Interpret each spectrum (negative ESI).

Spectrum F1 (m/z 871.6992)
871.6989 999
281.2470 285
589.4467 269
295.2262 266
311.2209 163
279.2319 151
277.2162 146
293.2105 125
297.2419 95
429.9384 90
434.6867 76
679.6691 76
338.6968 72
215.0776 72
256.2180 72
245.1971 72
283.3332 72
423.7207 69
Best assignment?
Tentative composition C54H95O8-. Elutes at 6.2 min. CE 35.
Peak formulas, by exact mass: 871.6989: C54H95O8- precursor | 679.6691: C48H87O- | 589.4467: C36H61O6- | 311.2209: C18H31O4- | 297.2419: C18H33O3- | 295.2262: C18H31O3- | 293.2105: C18H29O3- | 283.3332: C20H43- | 281.2470: C18H33O2- | 279.2319: C18H31O2- | 277.2162: C18H29O2- | 215.0776: C6H15O8-

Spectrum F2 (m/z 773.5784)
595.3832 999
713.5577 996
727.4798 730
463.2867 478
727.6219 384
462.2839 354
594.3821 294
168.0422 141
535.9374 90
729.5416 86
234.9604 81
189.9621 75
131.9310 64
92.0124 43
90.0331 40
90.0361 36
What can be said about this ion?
Ion formula C42H82N2O8P-; adduct and structure open. Much of the strong signal is not assigned to this ion. The spectrum may be mixed. Elutes at 6.5 min. CE 35.

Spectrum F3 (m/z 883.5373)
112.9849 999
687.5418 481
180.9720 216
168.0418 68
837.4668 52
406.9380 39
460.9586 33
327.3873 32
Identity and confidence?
Tentative composition C47H80O13P-. This scan alone may not settle the call. Much of the strong signal is not assigned to this ion. Elutes at 6.4 min. CE 35.

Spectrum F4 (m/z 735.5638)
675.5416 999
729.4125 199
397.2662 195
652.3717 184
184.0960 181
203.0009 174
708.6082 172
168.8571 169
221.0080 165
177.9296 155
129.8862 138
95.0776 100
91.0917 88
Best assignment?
A weak lead: PE-Cer 35:0;O2, C37H77N2O6P, [M+CH3COO]-. This scan alone may not settle the call. Estimated probability 0.53. Elutes at 6.4 min. CE 35.
Peak formulas, by exact mass: 675.5416: C37H76N2O6P- (loss of C2H4O2) | 184.0960: C9H14NO3-

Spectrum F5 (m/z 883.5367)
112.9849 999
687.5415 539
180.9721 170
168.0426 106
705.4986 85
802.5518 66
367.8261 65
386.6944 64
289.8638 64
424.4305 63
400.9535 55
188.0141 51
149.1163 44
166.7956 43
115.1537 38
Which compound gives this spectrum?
Tentative composition C47H80O13P-. This scan alone may not settle the call. Much of the strong signal is not assigned to this ion. Elutes at 6.5 min. CE 35.

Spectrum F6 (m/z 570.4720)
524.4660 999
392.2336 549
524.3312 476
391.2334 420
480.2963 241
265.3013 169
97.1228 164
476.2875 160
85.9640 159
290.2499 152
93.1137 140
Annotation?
Tentative composition C33H64NO6-. This scan alone may not settle the call. Much of the strong signal is not assigned to this ion. The spectrum may be mixed. Elutes at 6.2 min. CE 35.

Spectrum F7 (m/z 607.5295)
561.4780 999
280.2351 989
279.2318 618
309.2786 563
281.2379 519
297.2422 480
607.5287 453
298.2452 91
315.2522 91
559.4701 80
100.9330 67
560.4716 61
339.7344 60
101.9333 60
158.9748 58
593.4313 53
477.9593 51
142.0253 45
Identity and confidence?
Tentative composition C38H71O5-. Much of the strong signal is not assigned to this ion. Elutes at 6.3 min. CE 35.

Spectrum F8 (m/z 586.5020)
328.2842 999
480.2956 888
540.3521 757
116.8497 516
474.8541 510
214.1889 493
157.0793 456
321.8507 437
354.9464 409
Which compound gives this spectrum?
Tentative composition C34H68NO6-. This scan alone may not settle the call. Much of the strong signal is not assigned to this ion. Elutes at 6.5 min. CE 35.

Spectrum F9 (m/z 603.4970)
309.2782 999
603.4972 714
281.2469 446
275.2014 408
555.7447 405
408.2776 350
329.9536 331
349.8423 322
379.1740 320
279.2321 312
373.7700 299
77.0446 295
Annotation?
Ion formula C36H68NaO5-; adduct and structure open. Another ion of the same compound would help confirm this. Elutes at 6.3 min. CE 35.

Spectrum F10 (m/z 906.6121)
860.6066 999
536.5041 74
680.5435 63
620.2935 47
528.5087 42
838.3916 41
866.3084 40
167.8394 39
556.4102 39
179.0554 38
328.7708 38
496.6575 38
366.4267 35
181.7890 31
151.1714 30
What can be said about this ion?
Tentative composition C51H89NO10P-. This scan alone may not settle the call. Estimated probability 0.72. Elutes at 6.3 min. CE 35.
Peak formulas, by exact mass: 860.6066: C50H87NO8P- (loss of CH2O2) | 680.5435: C40H74NO7- | 536.5041: C34H66NO3-

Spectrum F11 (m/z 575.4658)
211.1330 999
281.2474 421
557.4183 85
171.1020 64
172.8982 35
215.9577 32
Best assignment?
Tentative formulas, best first: C36H63O5- (score 0.60, explains 70%). If right, neutral C36H64O5, [M-H]-. Under C36H63O5-: peaks explained: 281.2474 C18H33O2-, 211.1330 C12H19O3-, 171.1020 C9H15O3-. Elutes at 6.5 min. CE 35.

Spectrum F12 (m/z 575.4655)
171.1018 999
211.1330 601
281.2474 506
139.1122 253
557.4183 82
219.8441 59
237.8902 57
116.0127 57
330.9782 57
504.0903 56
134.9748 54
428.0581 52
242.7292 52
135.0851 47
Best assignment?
Tentative formulas, best first: C36H63O5- (score 0.63, explains 56%). If right, neutral C36H64O5, [M-H]-. Under C36H63O5-: peaks explained: 281.2474 C18H33O2-, 211.1330 C12H19O3-, 171.1018 C9H15O3-, 139.1122 C9H15O-. Elutes at 6.5 min. CE 35.

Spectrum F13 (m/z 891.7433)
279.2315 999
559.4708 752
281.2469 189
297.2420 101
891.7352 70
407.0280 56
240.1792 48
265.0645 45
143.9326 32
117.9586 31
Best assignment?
Tentative composition C58H99O6-. Elutes at 6.5 min. CE 35.
Peak formulas, by exact mass: 891.7352: C58H99O6- precursor | 559.4708: C36H63O4- | 297.2420: C18H33O3- | 281.2469: C18H33O2- | 279.2315: C18H31O2-

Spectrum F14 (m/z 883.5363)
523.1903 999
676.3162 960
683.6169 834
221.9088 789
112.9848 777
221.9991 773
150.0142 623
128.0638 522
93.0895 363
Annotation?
Tentative composition C47H80O13P-. This scan alone may not settle the call. Much of the strong signal is not assigned to this ion. Elutes at 6.3 min. CE 35.

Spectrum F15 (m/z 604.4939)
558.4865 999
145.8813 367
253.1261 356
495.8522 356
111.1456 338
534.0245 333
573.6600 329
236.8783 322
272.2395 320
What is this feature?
Tentative composition C37H66NO5-. Much of the strong signal is not assigned to this ion. Elutes at 6.3 min. CE 35.

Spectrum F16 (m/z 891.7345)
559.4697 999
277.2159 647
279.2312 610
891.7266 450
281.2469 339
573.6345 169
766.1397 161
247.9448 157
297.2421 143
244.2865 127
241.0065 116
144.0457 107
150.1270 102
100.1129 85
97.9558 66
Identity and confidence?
Tentative composition C58H99O6-. Elutes at 6.2 min. CE 35.
Peak formulas, by exact mass: 573.6345: C41H81- | 559.4697: C36H63O4- | 297.2421: C18H33O3- | 281.2469: C18H33O2- | 279.2312: C18H31O2- | 277.2159: C18H29O2-

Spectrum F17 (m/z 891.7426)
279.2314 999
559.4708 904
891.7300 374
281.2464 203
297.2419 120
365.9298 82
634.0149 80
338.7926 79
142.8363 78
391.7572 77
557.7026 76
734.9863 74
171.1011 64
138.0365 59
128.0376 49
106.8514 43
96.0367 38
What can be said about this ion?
Tentative composition C58H99O6-. Elutes at 6.3 min. CE 35.
Peak formulas, by exact mass: 559.4708: C36H63O4- | 297.2419: C18H33O3- | 281.2464: C18H33O2- | 279.2314: C18H31O2- | 171.1011: C9H15O3-

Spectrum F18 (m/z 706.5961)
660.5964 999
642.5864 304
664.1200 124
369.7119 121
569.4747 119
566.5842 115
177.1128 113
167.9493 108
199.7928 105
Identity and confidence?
Tentative formulas, best first: C43H80NO6- (score 0.67, explains 66%). Under C43H80NO6-: main product ions: 660.5964 C42H78NO4-, 642.5864 C42H76NO3-, 569.4747 C34H65O6-, 566.5842 C37H76NO2-. Elutes at 6.3 min. CE 35.

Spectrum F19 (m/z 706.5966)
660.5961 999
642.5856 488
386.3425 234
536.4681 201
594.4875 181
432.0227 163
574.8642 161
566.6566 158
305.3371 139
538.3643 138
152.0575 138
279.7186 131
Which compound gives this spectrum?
Tentative formulas, best first: C43H80NO6- (score 0.54, explains 53%). Under C43H80NO6-: main product ions: 660.5961 C42H78NO4-, 642.5856 C42H76NO3-, 536.4681 C33H62NO4-, 386.3425 C26H44NO-. Elutes at 6.3 min. CE 35.

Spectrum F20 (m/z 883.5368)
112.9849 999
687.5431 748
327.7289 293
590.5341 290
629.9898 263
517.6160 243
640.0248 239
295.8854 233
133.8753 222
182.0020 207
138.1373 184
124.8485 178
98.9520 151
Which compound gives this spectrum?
Tentative composition C47H80O13P-. This scan alone may not settle the call. Much of the strong signal is not assigned to this ion. Elutes at 6.4 min. CE 35.

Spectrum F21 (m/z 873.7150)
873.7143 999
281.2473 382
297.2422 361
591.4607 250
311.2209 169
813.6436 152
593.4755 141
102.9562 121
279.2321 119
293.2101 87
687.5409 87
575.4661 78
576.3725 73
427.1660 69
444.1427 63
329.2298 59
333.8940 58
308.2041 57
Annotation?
Tentative composition C54H97O8-. Estimated probability 0.62. Elutes at 6.5 min. CE 35.
Peak formulas, by exact mass: 873.7143: C54H97O8- precursor | 593.4755: C36H65O6- | 591.4607: C36H63O6- | 575.4661: C36H63O5- | 329.2298: C18H33O5- | 311.2209: C18H31O4- | 297.2422: C18H33O3- | 293.2101: C18H29O3- | 281.2473: C18H33O2- | 279.2321: C18H31O2-

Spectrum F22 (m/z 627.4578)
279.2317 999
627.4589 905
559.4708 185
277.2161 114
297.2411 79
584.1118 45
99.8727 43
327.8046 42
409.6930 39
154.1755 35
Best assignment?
Tentative formulas, best first: C34H63N2O8- (score 0.33, explains 67%); C39H63O6- (score 0.12, explains 67%). Elutes at 6.3 min. CE 35.

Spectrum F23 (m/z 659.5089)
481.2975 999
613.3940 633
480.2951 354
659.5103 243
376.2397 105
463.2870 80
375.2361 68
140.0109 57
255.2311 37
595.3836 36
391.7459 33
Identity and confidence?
Tentative composition C36H72N2O6P-. Much of the strong signal is not assigned to this ion. The spectrum may be mixed. Elutes at 6.5 min. CE 35.

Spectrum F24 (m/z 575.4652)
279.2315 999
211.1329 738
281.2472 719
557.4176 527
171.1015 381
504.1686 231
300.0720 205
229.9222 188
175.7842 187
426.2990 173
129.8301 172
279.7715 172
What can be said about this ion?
Tentative formulas, best first: C36H63O5- (score 0.55, explains 47%). If right, neutral C36H64O5, [M-H]-. Under C36H63O5-: assigned ions: 281.2472 C18H33O2-, 279.2315 C18H31O2-, 211.1329 C12H19O3-, 171.1015 C9H15O3-. Elutes at 6.3 min. CE 35.

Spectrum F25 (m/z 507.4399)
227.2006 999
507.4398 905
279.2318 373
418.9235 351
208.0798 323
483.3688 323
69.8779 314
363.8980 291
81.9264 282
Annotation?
Tentative composition C32H59O4-. Elutes at 6.3 min. CE 35.

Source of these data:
Organism: Homo sapiens
Mass spectrometer: Obitrap ID-X Tribrid
Study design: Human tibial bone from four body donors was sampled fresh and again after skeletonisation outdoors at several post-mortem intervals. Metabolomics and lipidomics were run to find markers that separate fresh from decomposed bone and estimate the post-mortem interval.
Sample: clinical group: deceased body donor; decomposition stage: Skeletonised; material: tibial bone; method: HILIC, negative ESI, metabolomics; time: 872 days post-mortem
Data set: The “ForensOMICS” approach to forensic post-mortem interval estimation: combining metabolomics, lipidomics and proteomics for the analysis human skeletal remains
